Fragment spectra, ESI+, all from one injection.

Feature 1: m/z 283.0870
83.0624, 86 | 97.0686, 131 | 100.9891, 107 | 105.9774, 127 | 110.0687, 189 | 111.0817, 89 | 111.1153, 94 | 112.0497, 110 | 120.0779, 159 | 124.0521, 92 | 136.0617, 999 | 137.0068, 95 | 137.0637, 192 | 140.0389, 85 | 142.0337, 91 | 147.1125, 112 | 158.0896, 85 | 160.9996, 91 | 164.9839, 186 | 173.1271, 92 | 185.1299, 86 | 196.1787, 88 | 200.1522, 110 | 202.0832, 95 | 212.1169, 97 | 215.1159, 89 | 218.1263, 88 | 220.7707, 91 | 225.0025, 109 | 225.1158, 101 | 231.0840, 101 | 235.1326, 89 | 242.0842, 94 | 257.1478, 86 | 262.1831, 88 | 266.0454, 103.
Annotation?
Unknown. RT 2.6 min.

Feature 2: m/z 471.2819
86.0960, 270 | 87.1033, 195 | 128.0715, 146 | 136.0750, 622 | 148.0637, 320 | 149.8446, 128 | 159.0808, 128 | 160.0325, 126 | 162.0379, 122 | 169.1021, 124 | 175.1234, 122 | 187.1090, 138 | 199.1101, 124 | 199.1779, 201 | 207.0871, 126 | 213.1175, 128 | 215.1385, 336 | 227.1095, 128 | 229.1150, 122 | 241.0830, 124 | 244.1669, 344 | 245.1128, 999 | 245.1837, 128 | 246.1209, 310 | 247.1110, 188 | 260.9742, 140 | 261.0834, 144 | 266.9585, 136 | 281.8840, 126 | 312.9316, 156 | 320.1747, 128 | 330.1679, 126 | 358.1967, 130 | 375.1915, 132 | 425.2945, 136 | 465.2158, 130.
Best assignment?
Fragments with one fitting formula: 169.1021 C13H13+, 128.0715 C6H10NO2+, 86.0960 C5H12N+. RT 3.1 min.

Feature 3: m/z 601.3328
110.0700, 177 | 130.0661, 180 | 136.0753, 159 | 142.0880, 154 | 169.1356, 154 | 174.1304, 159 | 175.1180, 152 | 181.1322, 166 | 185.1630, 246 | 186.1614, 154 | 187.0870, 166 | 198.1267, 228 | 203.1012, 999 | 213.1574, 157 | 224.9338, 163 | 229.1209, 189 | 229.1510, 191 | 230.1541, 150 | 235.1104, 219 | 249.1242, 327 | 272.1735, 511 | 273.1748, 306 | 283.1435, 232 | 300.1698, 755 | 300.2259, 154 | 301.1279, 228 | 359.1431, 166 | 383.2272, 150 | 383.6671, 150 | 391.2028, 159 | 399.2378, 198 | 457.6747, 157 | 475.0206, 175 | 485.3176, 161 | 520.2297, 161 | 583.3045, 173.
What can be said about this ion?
Fragments with one fitting formula: 130.0661 C9H8N+. RT 3.8 min.

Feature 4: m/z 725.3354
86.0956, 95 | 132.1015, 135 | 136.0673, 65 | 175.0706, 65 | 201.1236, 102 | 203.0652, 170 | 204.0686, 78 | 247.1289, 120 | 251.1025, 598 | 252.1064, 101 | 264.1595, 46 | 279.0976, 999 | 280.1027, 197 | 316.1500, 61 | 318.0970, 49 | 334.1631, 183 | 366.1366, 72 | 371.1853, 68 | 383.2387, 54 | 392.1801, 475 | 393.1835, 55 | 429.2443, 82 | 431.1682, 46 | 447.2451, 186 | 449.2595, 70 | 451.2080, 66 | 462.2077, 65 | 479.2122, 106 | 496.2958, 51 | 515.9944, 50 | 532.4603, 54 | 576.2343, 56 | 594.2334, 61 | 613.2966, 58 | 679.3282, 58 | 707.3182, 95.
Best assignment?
Best ion formula, uncertain: C32H49N6O13+. RT 3.9 min.
Candidates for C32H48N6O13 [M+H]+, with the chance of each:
CCC(C)C(NC(=O)C(CC(=O)O)NC(=O)C(CC(C)C)NC(=O)C(CO)NC(=O)C(CC(=O)O)NC(=O)C(N)Cc1ccc(O)cc1)C(=O)O (in silico) 0.10
CC(C)CC(NC(=O)C(N)CO)C(=O)NC(CC(=O)O)C(=O)NC(CC(C)C)C(=O)NC(CC(=O)O)C(=O)NC(Cc1ccc(O)cc1)C(=O)O 0.05
not listed 0.85
Assigned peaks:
86.0956: C5H12N+
132.1015: C6H14NO2+
201.1236: C9H17N2O3+
203.0652: C5H9N5O4+•
247.1289: C10H19N2O5+
251.1025: C12H15N2O4+
264.1595: C15H22NO3+
279.0976: C13H15N2O5+
316.1500: C13H22N3O6+
318.0970: C16H16NO6+
371.1853: C22H27O5+
451.2080: C22H31N2O8+
462.2077: C19H32N3O10+
576.2343: C31H34N3O8+
679.3282: C31H47N6O11+ loss of CH2O2

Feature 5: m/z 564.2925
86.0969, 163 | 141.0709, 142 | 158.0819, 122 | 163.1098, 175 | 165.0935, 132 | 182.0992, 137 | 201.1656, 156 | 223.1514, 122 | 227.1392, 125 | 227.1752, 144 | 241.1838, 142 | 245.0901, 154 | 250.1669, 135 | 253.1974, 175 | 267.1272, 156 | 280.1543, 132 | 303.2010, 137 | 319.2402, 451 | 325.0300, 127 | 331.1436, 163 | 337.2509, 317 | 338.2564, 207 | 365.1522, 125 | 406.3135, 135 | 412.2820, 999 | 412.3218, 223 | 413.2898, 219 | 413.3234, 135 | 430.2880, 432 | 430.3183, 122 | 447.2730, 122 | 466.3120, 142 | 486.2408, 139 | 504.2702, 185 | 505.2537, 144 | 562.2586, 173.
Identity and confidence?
Precursor loses C2H4O2 to 504.2702. Fragments with one fitting formula: 158.0819 C7H12NO3+, 86.0969 C5H12N+. RT 5.1 min.

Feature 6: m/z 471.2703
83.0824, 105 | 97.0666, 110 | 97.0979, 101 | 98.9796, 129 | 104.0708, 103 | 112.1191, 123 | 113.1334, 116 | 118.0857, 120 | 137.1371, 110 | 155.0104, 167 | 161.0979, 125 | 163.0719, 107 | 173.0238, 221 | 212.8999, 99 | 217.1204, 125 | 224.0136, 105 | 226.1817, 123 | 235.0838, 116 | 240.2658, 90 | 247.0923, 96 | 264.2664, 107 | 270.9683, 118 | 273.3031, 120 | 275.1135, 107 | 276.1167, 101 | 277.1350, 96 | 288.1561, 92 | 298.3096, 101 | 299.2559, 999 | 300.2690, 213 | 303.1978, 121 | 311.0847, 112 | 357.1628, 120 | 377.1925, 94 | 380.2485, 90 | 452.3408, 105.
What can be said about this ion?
Composition C21H44O9P+; not identified further. A better scan would help confirm this. RT 6.5 min.

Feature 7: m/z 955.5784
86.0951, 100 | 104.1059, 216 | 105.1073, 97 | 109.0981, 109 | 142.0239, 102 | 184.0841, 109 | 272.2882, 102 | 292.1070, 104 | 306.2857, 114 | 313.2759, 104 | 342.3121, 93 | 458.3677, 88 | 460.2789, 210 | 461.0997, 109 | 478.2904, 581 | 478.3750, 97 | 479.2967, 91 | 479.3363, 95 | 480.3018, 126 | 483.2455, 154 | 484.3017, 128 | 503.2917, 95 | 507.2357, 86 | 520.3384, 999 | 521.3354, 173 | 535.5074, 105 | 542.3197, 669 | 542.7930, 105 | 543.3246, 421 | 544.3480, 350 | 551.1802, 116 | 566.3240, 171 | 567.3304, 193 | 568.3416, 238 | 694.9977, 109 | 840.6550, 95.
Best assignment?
Best ion formula, uncertain: C46H89N2O14P2+. This ion alone may not settle the call. RT 6.6 min.
Assigned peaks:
292.1070: C8H24NO6P2+
479.3363: C28H47O6+
535.5074: C35H67O3+
544.3480: C28H50NO9+
551.1802: C18H37N2O13P2+
566.3240: C23H54NO10P2+
568.3416: C30H51NO7P+

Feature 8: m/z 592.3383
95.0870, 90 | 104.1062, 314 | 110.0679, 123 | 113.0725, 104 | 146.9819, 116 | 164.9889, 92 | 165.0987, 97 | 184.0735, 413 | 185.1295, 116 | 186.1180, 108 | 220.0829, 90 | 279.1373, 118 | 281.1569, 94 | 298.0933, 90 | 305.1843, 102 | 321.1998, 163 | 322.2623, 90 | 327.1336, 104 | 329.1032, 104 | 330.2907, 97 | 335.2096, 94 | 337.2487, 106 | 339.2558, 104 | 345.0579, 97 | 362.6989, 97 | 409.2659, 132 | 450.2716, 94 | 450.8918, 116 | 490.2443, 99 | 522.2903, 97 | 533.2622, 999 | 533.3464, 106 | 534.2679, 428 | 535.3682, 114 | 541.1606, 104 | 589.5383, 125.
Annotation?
Likely the lipid LPC 22:5 (C30H52NO7P, [M+Na]+). RT 6.9 min.
Assigned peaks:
104.1062: C5H14NO+
146.9819: C2H5NaO4P+
327.1336: C14H25NaO5P+
329.1032: C14H20NO6P+•
339.2558: C23H33NO+•
533.2622: C27H43NaO7P+ loss of C3H9N

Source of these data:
Source given for the study: Homo sapiens
MS platform: maXis
Food sample: FF13
Material: fermented food
Data set: CF Sputum vs. Food
